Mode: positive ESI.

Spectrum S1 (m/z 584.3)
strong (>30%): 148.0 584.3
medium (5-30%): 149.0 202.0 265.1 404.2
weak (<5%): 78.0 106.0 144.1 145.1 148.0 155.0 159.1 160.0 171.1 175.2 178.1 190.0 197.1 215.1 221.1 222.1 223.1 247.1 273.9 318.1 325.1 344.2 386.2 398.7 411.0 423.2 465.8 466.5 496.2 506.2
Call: [M+H]+ of C31H37NO10, probably Pyripyropene A, CC(=O)OCC1(C)C(OC(C)=O)CCC2(C)C1CC(OC(C)=O)C1(C)Oc3cc(-c4cccnc4)oc(=O)c3C(O)C21. Class: Steroids and steroid derivatives. (p = 0.81). tR 3.3 min.
Structure candidates for C31H37NO10 [M+H]+, most likely first: Pyripyropene A, CC(=O)OCC1(C)C(OC(C)=O)CCC2(C)C1CC(OC(C)=O)C1(C)Oc3cc(-c4cccnc4)oc(=O)c3C(O)C21 81% | CC(=O)OCC1(C)C(OC(C)=O)CCC2(C)C1CC(OC(C)=O)C1(C)Oc3cc(-c4ccncc4)oc(=O)c3C(O)C21 3% | none of these 16%

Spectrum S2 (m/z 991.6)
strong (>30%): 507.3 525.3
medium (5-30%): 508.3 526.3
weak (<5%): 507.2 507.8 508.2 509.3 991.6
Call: [2M+Na]+ of C30H44O5, probably C=C(C)C1CCC2(C(=O)O)CCC3(C(=O)O)C(CCC4C5(C)CCC(=O)C(C)(C)C5CCC43C)C12. This ion alone may not settle the call. (p = 0.81). tR 3.7 min.

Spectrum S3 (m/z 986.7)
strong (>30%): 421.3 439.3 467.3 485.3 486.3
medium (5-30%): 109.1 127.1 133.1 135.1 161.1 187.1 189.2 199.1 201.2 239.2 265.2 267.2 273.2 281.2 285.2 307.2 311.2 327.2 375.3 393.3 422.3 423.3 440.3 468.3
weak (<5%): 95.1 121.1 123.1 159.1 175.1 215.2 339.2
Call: [2M+NH4]+ of C30H44O5, probably C=C(C)C1CCC2(C(=O)O)CCC3(C(=O)O)C(CCC4C5(C)CCC(=O)C(C)(C)C5CCC43C)C12. This ion alone may not settle the call. (p = 0.81). tR 3.7 min.

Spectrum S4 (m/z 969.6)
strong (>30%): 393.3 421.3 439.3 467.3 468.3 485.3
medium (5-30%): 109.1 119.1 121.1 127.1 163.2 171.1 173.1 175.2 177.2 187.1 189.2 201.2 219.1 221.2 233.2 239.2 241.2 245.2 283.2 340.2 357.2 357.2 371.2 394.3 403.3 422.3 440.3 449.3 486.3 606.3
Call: Tentative composition C60H89O10+. This ion alone may not settle the call. (p = 0.78). tR 3.8 min.

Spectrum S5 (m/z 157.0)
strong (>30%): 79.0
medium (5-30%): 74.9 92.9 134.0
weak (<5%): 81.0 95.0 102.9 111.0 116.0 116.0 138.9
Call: Tentative composition C4H13O2S2+. This scan alone may not settle the call. (p = 0.90). tR 5.9 min.

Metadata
Instrument: Maxis II HD Bruker q-TOF
Preparation in this study: Pooled natural product standards from 96-well plates; single LC method for both polarities; Maxis II HD Bruker q-TOF, positive ESI, data-dependent MS/MS.
Run type: standard
Title: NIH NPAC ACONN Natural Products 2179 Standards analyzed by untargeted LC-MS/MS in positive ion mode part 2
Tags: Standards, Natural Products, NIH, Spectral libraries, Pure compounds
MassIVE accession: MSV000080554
